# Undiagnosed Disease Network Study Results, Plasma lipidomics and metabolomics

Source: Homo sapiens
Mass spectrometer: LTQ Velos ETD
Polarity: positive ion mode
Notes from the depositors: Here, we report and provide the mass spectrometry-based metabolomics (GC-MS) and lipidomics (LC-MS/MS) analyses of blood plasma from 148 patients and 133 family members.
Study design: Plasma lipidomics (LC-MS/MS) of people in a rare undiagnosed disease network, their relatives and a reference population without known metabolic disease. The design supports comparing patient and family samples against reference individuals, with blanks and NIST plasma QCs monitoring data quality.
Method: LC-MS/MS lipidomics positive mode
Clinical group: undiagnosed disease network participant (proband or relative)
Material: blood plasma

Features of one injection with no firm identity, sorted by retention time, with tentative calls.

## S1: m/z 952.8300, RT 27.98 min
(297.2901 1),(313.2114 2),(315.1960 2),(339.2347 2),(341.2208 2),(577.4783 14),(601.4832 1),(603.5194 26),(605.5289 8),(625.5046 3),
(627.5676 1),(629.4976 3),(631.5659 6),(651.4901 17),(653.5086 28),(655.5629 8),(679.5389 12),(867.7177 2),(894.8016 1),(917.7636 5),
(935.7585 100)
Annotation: The ion is C61H110NO6+. Some main peaks are unassigned, so the spectrum may be mixed.

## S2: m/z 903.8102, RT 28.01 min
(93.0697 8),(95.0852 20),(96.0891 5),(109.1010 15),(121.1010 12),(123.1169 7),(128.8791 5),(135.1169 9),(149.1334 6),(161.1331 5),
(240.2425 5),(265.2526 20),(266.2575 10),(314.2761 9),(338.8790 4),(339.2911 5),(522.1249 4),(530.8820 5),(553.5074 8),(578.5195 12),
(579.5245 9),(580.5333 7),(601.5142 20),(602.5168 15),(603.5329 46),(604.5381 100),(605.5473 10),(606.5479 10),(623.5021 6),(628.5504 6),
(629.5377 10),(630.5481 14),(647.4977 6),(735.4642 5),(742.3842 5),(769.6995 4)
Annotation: Tentative composition C56H107N2O6+. Confidence 0.54.
Annotated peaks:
  93.0697: C7H9+
  95.0852: C7H11+
  109.1010: C8H13+
  121.1010: C9H13+
  123.1169: C9H15+
  135.1169: C10H15+
  161.1331: C12H17+
  265.2526: C18H33O+
  601.5142: C34H69N2O6+
  606.5479: C38H72NO4+
  628.5504: C37H74NO6+
  769.6995: C46H93N2O6+

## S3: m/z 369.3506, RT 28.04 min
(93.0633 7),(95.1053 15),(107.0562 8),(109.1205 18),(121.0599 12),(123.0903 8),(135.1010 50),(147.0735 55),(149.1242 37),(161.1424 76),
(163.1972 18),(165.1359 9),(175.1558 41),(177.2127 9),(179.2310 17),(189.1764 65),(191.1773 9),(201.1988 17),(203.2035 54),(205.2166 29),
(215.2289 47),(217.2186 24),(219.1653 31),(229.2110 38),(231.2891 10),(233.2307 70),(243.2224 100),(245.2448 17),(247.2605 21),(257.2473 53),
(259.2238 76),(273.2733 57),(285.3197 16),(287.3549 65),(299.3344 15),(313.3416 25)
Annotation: Tentative composition C27H45+. This scan alone may not settle the call. Some main peaks are unassigned, so the spectrum may be mixed.

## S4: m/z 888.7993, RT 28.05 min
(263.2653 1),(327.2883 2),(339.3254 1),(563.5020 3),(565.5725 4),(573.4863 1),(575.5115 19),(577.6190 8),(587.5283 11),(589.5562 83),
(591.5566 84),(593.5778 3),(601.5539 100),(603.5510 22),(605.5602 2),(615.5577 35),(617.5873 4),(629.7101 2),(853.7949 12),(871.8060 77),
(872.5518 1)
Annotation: Tentative composition C56H106NO6+. Confidence 0.79.
Annotated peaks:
  565.5725: C41H73+
  587.5283: C38H69NO3+•
  589.5562: C39H73O3+
  601.5539: C40H73O3+

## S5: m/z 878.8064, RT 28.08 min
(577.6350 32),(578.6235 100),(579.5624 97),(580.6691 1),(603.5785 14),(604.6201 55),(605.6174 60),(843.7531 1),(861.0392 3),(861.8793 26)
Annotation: Tentative composition C55H106NO6+. The selected precursor is its M+2 isotope peak.

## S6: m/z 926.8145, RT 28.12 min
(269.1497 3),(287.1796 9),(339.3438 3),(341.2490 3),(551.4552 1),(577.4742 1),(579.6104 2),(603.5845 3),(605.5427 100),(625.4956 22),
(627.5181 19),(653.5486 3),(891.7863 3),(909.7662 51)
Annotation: The ion is C59H108NO6+.

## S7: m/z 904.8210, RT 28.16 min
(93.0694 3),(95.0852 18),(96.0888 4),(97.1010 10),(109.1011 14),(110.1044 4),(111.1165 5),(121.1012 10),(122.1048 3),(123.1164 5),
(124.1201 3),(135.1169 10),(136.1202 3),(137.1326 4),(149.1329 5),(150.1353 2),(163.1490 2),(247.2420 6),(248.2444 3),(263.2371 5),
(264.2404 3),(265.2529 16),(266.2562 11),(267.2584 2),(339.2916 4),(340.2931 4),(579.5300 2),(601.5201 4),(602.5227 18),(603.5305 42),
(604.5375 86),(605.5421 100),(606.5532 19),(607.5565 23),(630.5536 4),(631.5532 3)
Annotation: The ion is C57H108NO6+. The selected precursor is its M+2 isotope peak.

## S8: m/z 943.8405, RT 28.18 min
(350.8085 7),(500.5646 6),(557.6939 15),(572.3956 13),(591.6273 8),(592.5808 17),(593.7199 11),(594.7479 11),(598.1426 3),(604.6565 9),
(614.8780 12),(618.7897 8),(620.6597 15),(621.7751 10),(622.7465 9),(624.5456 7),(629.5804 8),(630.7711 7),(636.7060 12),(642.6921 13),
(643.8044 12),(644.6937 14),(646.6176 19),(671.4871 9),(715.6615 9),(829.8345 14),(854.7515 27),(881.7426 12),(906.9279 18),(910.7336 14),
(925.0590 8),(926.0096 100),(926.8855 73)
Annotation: Tentative composition C59H111N2O6+. Another ion of the same compound would help confirm this.

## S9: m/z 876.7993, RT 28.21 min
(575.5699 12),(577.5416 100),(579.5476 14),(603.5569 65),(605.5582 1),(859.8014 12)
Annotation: Tentative composition C55H106NO6+. Confidence 0.80.
Annotated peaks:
  603.5569: C36H75O6+
  859.8014: C55H105NO5+•

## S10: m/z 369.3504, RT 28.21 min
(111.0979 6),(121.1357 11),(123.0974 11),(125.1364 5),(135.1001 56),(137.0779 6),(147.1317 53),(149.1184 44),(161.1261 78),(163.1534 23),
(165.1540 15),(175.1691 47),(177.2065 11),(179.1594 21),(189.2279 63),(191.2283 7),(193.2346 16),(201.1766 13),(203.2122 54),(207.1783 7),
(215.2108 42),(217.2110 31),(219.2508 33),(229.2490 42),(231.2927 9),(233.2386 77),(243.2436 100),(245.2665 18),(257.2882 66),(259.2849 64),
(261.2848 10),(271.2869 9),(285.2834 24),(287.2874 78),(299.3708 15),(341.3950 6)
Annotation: The ion is C27H45+. This scan alone may not settle the call. Some main peaks are unassigned, so the spectrum may be mixed.

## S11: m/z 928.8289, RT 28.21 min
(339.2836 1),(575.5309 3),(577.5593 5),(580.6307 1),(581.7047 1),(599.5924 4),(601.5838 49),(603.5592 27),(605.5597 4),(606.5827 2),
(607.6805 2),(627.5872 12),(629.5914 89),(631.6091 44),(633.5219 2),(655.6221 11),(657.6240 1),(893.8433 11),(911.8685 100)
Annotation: The ion is C59H110NO6+. This scan alone may not settle the call.

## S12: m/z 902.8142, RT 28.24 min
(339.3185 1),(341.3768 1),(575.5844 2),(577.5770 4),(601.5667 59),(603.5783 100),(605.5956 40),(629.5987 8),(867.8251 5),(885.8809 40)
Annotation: Tentative composition C57H108NO6+.

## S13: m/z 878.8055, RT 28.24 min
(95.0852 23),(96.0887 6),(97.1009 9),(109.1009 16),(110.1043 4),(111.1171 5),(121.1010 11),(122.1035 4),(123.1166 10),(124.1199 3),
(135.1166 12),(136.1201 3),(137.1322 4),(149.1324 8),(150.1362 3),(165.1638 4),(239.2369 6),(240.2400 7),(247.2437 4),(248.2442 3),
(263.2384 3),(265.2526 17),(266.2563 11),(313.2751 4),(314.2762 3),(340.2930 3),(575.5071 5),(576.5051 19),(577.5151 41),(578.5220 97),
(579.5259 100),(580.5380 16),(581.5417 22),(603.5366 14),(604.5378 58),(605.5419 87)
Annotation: The ion is C55H106NO6+. The selected precursor is its M+2 isotope peak.

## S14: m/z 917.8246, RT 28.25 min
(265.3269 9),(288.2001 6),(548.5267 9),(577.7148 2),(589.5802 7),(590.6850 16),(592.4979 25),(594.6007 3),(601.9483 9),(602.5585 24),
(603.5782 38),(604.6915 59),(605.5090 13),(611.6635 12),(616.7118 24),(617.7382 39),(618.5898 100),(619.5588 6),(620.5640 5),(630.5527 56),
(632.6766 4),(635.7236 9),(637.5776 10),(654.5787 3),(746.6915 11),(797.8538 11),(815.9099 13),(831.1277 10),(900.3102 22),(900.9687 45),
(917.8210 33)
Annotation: Tentative composition C57H109N2O6+. Another ion of the same compound would help confirm this.

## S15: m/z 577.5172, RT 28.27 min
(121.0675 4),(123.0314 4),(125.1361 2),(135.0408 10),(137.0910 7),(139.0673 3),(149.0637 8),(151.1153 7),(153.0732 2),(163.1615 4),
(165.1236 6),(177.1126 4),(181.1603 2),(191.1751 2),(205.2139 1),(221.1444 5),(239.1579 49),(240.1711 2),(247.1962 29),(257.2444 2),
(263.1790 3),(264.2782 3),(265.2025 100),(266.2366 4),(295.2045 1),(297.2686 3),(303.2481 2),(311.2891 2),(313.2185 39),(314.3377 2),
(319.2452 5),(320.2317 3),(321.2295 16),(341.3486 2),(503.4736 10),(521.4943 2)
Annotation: The ion is C37H69O4+. This scan alone may not settle the call.

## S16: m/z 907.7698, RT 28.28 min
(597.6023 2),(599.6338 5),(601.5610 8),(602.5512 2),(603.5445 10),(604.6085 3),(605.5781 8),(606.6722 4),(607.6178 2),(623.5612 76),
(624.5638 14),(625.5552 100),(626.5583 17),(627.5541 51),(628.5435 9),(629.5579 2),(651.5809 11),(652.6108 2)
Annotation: Ion C57H104NaO6+, likely [M+Na]+ of C57H104O6; structure open. Likely class: Glycerolipids. This scan alone may not settle the call. Confidence 0.91.
Annotated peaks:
  603.5445: C41H72NaO+
  623.5612: C39H75O5+
  627.5541: C38H75O6+
